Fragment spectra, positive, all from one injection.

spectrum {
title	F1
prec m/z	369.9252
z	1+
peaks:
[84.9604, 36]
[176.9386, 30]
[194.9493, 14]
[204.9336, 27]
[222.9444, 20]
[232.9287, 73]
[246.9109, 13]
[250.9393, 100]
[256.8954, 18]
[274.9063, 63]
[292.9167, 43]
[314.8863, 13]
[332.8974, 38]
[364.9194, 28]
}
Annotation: Reads as inorganic or metal-containing ion. Confidence 0.80. Eluted at 0.6 min.

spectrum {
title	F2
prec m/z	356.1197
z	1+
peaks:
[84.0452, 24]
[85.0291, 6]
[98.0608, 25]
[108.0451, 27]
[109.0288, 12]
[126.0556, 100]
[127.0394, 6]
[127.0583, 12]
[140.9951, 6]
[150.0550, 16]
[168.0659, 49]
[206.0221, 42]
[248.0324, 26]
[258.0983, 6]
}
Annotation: Fragments with one fitting formula: 127.0394 C6H7O3+, 126.0556 C6H8NO2+, 109.0288 C6H5O2+, 108.0451 C6H6NO+, 98.0608 C5H8NO+, 85.0291 C4H5O2+, 84.0452 C4H6NO+. Eluted at 0.4 min.

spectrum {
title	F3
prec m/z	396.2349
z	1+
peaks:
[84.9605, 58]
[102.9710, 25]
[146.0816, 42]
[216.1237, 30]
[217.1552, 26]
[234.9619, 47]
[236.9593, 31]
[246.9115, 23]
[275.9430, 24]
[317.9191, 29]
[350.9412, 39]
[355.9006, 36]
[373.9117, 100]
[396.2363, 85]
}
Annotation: Fragments with one fitting formula: 146.0816 C6H12NO3+. Eluted at 0.6 min.

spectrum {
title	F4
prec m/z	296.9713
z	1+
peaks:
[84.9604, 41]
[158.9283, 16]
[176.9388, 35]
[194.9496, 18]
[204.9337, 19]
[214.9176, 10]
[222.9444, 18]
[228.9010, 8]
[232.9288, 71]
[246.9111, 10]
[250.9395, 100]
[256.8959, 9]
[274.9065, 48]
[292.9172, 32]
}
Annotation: Reads as inorganic or metal-containing ion. Confidence 0.80. Eluted at 0.6 min.

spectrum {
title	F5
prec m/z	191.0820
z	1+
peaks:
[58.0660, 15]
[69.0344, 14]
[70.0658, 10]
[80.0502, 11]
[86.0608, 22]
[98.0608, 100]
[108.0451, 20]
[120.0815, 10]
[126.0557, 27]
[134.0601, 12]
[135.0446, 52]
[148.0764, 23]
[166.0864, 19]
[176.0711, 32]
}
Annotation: Best ion formula, uncertain: C10H11N2O2+. Confidence 0.65. Eluted at 0.4 min.
Annotated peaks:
  m/z 69.0344 C4H5O+
  m/z 70.0658 C4H8N+
  m/z 80.0502 C5H6N+
  m/z 86.0608 C4H8NO+
  m/z 98.0608 C5H8NO+
  m/z 108.0451 C6H6NO+
  m/z 120.0815 C8H10N+
  m/z 126.0557 C6H8NO2+
  m/z 134.0601 C8H8NO+
  m/z 135.0446 C8H7O2+
  m/z 148.0764 C9H10NO+

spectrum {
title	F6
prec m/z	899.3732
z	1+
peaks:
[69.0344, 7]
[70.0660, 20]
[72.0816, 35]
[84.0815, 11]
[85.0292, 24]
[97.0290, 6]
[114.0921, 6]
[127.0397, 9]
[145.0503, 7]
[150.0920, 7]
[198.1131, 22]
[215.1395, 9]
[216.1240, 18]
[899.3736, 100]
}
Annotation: Fragments with one fitting formula: 150.0920 C9H12NO+, 145.0503 C6H9O4+, 127.0397 C6H7O3+, 114.0921 C6H12NO+, 97.0290 C5H5O2+, 85.0292 C4H5O2+, 84.0815 C5H10N+, 72.0816 C4H10N+, 70.0660 C4H8N+, 69.0344 C4H5O+. Eluted at 0.5 min.

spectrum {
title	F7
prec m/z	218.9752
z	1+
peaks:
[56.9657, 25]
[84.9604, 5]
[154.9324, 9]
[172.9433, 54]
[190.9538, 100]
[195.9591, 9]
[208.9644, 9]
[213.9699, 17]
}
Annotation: Reads as inorganic or metal-containing ion. Confidence 0.80. Eluted at 0.6 min.

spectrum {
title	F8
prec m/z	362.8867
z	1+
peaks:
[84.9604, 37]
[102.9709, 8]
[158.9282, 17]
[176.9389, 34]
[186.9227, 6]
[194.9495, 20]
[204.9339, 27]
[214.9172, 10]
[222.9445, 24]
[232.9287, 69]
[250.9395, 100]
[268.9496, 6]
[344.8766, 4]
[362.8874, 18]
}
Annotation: Reads as inorganic or metal-containing ion. Confidence 0.80. Eluted at 0.6 min.

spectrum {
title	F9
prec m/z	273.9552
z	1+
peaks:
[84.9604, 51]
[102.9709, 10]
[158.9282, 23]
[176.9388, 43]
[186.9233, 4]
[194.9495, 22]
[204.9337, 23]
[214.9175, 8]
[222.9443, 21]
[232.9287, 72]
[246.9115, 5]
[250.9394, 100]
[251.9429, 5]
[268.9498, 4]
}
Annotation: Reads as inorganic or metal-containing ion. Confidence 0.80. Eluted at 0.6 min.

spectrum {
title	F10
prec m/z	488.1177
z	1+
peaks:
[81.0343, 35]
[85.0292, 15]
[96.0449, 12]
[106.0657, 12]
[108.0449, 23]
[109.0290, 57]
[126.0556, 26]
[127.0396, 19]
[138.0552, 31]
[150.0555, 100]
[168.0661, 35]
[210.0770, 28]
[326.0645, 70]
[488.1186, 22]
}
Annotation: Formula candidates: C27H22NO6S+, score 0.65. If C27H22NO6S+: assigned ions: 326.0645 C21H12NOS+, 210.0770 C10H12NO4+, 168.0661 C8H10NO3+, 150.0555 C8H8NO2+, 138.0552 C7H8NO2+, 127.0396 C6H7O3+, 126.0556 C6H8NO2+, 109.0290 C6H5O2+, 108.0449 C6H6NO+, 106.0657 C7H8N+, 96.0449 C5H6NO+, 85.0292 C4H5O2+, 81.0343 C5H5O+. Eluted at 0.5 min.

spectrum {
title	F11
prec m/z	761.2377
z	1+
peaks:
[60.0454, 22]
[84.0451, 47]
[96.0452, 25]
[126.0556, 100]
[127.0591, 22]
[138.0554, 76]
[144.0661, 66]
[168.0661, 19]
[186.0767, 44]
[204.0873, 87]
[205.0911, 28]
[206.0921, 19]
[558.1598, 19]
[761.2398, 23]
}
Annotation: Best ion formula, uncertain: C28H43N2O22+. What was isolated is the M+2 isotope of that ion. Confidence 0.56. Eluted at 0.5 min.

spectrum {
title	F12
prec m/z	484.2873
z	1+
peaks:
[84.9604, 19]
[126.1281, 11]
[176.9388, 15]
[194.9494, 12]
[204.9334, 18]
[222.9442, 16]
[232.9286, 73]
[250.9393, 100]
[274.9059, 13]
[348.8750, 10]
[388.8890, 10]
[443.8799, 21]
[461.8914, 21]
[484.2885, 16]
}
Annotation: Fragments with one fitting formula: 126.1281 C8H16N+. Eluted at 0.6 min.

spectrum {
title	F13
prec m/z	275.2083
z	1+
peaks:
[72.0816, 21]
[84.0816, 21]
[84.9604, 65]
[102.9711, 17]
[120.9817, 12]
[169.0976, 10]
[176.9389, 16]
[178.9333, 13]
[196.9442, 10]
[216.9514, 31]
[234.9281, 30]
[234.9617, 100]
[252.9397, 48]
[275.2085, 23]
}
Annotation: Best ion formula, uncertain: C12H27N4O3+. This ion alone may not settle the call. Much of the strong signal is not assigned to this ion. Eluted at 0.6 min.

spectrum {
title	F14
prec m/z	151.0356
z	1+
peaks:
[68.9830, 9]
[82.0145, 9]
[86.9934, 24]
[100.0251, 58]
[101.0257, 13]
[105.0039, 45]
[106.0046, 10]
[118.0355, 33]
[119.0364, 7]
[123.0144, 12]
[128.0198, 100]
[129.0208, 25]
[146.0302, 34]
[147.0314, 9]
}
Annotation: Probably not a sample metabolite as such: magnesium adduct ion, MgC5H7N2O2+. Confidence 0.79. Eluted at 0.6 min.

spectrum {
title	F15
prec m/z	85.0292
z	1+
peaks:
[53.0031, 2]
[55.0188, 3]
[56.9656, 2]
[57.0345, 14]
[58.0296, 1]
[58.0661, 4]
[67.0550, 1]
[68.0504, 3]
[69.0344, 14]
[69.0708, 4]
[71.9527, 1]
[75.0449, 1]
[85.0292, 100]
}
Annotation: Best ion formula, uncertain: C4H5O2+. Eluted at 0.4 min.

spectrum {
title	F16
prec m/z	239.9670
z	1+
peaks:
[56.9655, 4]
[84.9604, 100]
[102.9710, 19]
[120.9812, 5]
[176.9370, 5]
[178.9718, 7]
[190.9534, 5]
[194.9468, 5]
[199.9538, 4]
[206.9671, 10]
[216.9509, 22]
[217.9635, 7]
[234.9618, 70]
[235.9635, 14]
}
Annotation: Reads as inorganic or metal-containing ion. Confidence 0.80. Eluted at 0.6 min.

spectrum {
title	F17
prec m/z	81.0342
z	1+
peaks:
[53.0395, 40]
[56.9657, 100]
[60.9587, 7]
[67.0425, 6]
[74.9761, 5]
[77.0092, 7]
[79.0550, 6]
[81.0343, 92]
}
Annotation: Neutral losses: CO to 53.0395. Eluted at 0.6 min.

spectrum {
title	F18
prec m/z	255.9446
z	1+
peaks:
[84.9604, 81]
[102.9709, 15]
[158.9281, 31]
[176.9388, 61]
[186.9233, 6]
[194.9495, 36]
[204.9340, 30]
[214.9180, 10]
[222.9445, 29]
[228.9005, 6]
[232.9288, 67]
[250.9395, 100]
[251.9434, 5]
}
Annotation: Reads as inorganic or metal-containing ion. Confidence 0.80. Eluted at 0.6 min.

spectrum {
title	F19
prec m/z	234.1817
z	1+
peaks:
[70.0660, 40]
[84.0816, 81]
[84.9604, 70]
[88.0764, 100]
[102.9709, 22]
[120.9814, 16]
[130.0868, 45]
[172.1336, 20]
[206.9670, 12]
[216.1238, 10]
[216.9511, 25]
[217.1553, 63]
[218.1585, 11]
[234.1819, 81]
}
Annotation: C10H24N3O3+; most likely C10H23N3O3 as [M+H]+. No structure assigned. Likely class: Carboxylic acids and derivatives. Confidence 0.79. Eluted at 0.5 min.
Possible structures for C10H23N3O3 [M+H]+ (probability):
  Hypusine, NCCC(O)CNCCCCC(N)C(=O)O 24%
  NCC(O)CCNCCCCC(N)C(=O)O (in silico) 4%
  other 72%
Annotated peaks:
  m/z 70.0660 C4H8N+
  m/z 84.0816 C5H10N+
  m/z 88.0764 C4H10NO+
  m/z 130.0868 C6H12NO2+
  m/z 172.1336 C9H18NO2+
  m/z 217.1553 C10H21N2O3+
  m/z 234.1819 precursor

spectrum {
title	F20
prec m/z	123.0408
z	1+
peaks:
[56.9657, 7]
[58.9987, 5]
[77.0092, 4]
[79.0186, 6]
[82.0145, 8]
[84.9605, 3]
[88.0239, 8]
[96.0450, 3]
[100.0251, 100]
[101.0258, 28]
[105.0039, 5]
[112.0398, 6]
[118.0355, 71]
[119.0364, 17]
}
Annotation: Probably not a sample metabolite as such: magnesium adduct ion, MgC4H7N2O+. Confidence 0.89. Eluted at 0.6 min.

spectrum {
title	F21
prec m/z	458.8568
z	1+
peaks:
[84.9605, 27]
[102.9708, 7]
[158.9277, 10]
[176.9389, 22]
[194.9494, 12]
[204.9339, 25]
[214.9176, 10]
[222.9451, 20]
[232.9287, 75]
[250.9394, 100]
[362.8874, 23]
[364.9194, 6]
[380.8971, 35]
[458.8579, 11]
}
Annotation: Reads as inorganic or metal-containing ion. Confidence 0.80. Eluted at 0.6 min.

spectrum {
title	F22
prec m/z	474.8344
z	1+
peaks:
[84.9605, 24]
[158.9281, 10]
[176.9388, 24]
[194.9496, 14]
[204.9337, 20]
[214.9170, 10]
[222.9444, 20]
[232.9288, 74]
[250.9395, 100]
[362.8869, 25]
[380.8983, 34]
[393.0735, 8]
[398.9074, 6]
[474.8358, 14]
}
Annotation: Reads as inorganic or metal-containing ion. Confidence 0.80. Eluted at 0.6 min.

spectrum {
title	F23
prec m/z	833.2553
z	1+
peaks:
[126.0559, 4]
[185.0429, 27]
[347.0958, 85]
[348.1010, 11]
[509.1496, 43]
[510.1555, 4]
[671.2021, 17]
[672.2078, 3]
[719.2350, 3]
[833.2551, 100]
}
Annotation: C30H50NaO25+; most likely C30H50O25 as [M+Na]+. No structure assigned. Eluted at 0.4 min.

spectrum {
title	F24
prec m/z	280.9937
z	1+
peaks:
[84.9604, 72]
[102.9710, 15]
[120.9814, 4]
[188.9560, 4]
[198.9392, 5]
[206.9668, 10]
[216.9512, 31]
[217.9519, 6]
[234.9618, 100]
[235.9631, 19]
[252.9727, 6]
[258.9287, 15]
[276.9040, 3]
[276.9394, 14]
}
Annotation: Reads as inorganic or metal-containing ion. Confidence 0.80. Eluted at 0.6 min.

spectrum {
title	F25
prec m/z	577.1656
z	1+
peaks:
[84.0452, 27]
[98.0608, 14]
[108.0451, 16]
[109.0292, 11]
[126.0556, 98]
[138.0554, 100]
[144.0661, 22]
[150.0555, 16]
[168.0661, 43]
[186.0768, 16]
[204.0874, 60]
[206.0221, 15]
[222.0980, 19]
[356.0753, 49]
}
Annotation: [M+H]+ of C19H33N2O16P; a weak lead is CC(=O)NC1C(O)OC(CO)C(OC2OC(COP(=O)(O)O)C(O)C(OC(C)C(=O)O)C2NC(C)=O)C1O or something close to it. Likely class: Organooxygen compounds. Confidence 0.52. Eluted at 0.4 min.
Possible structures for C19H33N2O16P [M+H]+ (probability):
  CC(=O)NC1C(O)OC(CO)C(OC2OC(COP(=O)(O)O)C(O)C(OC(C)C(=O)O)C2NC(C)=O)C1O 18%
  other 82%
Annotated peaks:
  m/z 84.0452 C4H6NO+
  m/z 98.0608 C5H8NO+
  m/z 108.0451 C6H6NO+
  m/z 109.0292 C6H5O2+
  m/z 126.0556 C6H8NO2+
  m/z 138.0554 C7H8NO2+
  m/z 144.0661 C6H10NO3+
  m/z 150.0555 C8H8NO2+
  m/z 168.0661 C8H10NO3+
  m/z 186.0768 C8H12NO4+
  m/z 204.0874 C8H14NO5+
  m/z 206.0221 C6H9NO5P+
  m/z 222.0980 C8H16NO6+
  m/z 356.0753 C11H19NO10P+

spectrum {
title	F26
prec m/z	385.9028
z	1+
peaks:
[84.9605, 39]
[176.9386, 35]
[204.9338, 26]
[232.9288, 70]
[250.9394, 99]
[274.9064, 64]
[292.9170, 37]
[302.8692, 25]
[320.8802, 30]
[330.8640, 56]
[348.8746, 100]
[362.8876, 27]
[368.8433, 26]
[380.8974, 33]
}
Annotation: Reads as inorganic or metal-containing ion. Confidence 0.80. Eluted at 0.6 min.

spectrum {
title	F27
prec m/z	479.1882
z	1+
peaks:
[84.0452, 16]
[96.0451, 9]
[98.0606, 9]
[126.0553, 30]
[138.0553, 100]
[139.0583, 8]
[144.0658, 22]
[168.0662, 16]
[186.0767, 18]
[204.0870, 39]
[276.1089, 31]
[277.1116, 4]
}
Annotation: Likely (NAG)(NAM)-None, CC(=O)NC1C(OC2C(CO)OC(O)C(NC(C)=O)C2OC(C)C(=O)O)OC(CO)C(O)C1O or a close isomer (C19H32N2O13, [M+H-H2O]+). Likely class: Organooxygen compounds. Confidence 0.81. Eluted at 0.5 min.
Possible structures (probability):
  (NAG)(NAM)-None, CC(=O)NC1C(OC2C(CO)OC(O)C(NC(C)=O)C2OC(C)C(=O)O)OC(CO)C(O)C1O as [M+H-H2O]+ 24%
  (NAG)(anNAM)-None, CC(=O)NC1C(OC2C3COC(O3)C(NC(C)=O)C2OC(C)C(=O)O)OC(CO)C(O)C1O as [M+H]+ 7%
  beta-MurNAc-(1->4)-GlcpNAc, CC(=O)NC1C(O)OC(CO)C(OC2OC(CO)C(O)C(OC(C)C(=O)O)C2NC(C)=O)C1O as [M+H-H2O]+ 7%
  CC(=O)NC1C(OC(=O)C(C)OC2C(O)C(CO)OC(O)C2NC(C)=O)OC(CO)C(O)C1O as [M+H-H2O]+ 3%
  other 59%
Annotated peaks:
  m/z 84.0452 C4H6NO+
  m/z 96.0451 C5H6NO+
  m/z 98.0606 C5H8NO+
  m/z 126.0553 C6H8NO2+
  m/z 138.0553 C7H8NO2+
  m/z 144.0658 C6H10NO3+
  m/z 168.0662 C8H10NO3+
  m/z 186.0767 C8H12NO4+
  m/z 204.0870 C8H14NO5+
  m/z 276.1089 C11H18NO7+

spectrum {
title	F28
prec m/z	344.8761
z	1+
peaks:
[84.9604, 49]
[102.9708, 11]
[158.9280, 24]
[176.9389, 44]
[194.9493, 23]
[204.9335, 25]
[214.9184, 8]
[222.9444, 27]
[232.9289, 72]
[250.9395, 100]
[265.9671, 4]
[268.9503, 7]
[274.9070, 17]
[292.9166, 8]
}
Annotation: Reads as inorganic or metal-containing ion. Confidence 0.80. Eluted at 0.6 min.

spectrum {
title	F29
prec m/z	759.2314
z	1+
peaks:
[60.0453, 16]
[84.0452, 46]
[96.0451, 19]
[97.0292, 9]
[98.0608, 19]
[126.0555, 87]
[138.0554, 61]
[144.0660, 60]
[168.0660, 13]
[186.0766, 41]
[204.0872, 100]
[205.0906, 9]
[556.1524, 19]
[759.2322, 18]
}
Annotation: C28H43N2O22+; most likely C28H44N2O23 as [M+H-H2O]+. No structure assigned. Likely class: Organooxygen compounds. Confidence 0.78. Eluted at 0.5 min.
Possible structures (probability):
  beta-GlcpA-(1->3)-GlcpNAc-(1->4)-GlcpA-(1->3)-GlcpNAc, CC(=O)NC1C(O)OC(CO)C(O)C1OC1OC(C(=O)O)C(OC2OC(CO)C(O)C(OC3OC(C(=O)O)C(O)C(O)C3O)C2NC(C)=O)C(O)C1O as [M+H-H2O]+ 7%
  CC(=O)NC1C(O)OC(CO)C(O)C1OC1OC(C(=O)O)C(OC2OC(CO)C(O)C(OC3OC(C(=O)O)=CC(O)C3O)C2NC(C)=O)C(O)C1O as [M+H]+ 7%
  other 86%
Annotated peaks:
  m/z 60.0453 C2H6NO+
  m/z 84.0452 C4H6NO+
  m/z 96.0451 C5H6NO+
  m/z 97.0292 C5H5O2+
  m/z 98.0608 C5H8NO+
  m/z 126.0555 C6H8NO2+
  m/z 138.0554 C7H8NO2+
  m/z 144.0660 C6H10NO3+
  m/z 168.0660 C8H10NO3+
  m/z 186.0766 C8H12NO4+
  m/z 204.0872 C8H14NO5+
  m/z 556.1524 C20H30NO17+
  m/z 759.2322 precursor

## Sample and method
Source: Cyrtopodium glutiniferum
Instrument: Q Exactive Plus
Study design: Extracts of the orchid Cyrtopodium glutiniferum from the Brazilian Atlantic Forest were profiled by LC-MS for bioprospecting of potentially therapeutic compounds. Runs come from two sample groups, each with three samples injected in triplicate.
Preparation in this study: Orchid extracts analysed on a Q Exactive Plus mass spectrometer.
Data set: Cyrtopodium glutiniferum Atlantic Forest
